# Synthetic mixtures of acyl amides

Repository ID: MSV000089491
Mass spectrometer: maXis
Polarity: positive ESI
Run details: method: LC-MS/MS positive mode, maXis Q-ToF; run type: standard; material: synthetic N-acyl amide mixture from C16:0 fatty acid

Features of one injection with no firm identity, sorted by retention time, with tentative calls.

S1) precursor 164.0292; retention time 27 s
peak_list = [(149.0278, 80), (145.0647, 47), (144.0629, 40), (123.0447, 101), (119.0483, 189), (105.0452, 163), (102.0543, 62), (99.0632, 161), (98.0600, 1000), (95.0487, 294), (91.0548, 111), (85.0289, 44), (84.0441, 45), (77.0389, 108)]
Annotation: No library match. Formula: undetermined. Small ions: 77.0389 C6H5+.

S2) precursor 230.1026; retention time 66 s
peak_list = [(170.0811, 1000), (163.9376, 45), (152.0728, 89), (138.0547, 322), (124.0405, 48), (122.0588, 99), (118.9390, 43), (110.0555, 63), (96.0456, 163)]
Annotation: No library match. Tentative formulas, best first: C10H16NO5+, score 0.43. Losses from the precursor: C2H4O2 to 170.0811. Small ions: 170.0811 C8H12NO3+, 138.0547 C7H8NO2+.

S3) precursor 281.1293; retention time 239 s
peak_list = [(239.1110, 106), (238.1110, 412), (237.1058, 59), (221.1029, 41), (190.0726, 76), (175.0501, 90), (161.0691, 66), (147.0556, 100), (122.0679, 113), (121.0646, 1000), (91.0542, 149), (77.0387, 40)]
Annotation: Likely formula C17H16N2O2 ([M+H]+, ion C17H17N2O2+).
Annotated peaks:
  m/z 175.0501 C9H7N2O2+
  m/z 147.0556 C8H7N2O+
  m/z 121.0646 C8H9O+
  m/z 91.0542 C7H7+
  m/z 77.0387 C6H5+

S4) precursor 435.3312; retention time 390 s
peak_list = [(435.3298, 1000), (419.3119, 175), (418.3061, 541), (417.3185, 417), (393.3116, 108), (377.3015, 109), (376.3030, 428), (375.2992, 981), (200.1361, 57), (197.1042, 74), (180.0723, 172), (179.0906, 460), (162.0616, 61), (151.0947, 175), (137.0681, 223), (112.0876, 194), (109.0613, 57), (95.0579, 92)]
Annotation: Tentative composition C22H44N4NaO3+.

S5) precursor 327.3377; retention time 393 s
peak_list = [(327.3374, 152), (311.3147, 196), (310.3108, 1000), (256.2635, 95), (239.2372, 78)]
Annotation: Likely formula C20H42N2O ([M+H]+, ion C20H43N2O+). Likely class: Fatty Acyls.
Candidates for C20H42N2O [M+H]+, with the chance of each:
  palmitoylputrescine, CCCCCCCCCCCCCCCC(=O)NCCCCN 0.30
  N-(2-aminoethyl)octadecanamide, CCCCCCCCCCCCCCCCCC(=O)NCCN 0.04
  none of these 0.66
Annotated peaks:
  m/z 327.3374 C20H43N2O+ (precursor)
  m/z 310.3108 C20H40NO+ loss of NH3
  m/z 256.2635 C16H34NO+ loss of C4H9N
  m/z 239.2372 C16H31O+ loss of C4H12N2

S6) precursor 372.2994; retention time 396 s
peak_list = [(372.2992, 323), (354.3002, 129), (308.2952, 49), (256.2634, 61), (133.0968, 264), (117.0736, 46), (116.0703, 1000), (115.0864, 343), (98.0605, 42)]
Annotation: Composition C21H39N3NaO+; not identified further. This ion alone may not settle the call. Much of the strong signal is not assigned to this ion.

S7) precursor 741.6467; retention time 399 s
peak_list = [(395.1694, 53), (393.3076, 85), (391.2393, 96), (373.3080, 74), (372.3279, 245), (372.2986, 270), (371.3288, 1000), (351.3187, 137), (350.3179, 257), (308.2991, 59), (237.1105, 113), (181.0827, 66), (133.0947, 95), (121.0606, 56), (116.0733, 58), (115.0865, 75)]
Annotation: Likely formula C21H42N2O3 ([2M+H]+, ion C42H85N4O6+). Likely class: Carboxylic acids and derivatives. This ion alone may not settle the call.
Annotated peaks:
  m/z 372.2986 C23H38N3O+
  m/z 237.1105 C11H15N3O3+•
  m/z 121.0606 C3H9N2O3+
  m/z 115.0865 C5H11N2O+

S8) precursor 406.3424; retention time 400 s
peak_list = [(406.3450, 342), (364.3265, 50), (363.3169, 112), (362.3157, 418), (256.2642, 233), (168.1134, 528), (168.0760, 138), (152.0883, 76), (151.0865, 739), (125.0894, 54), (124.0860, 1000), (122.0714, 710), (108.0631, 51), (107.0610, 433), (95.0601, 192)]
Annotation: Tentative composition C24H44N3O2+. This ion alone may not settle the call.
Annotated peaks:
  m/z 406.3450 C24H44N3O2+ (precursor)
  m/z 362.3157 C22H40N3O+ loss of C2H4O
  m/z 168.1134 C8H14N3O+
  m/z 168.0760 C7H10N3O2+
  m/z 151.0865 C8H11N2O+
  m/z 124.0860 C6H10N3+
  m/z 122.0714 C6H8N3+
  m/z 107.0610 C6H7N2+
  m/z 95.0601 C5H7N2+
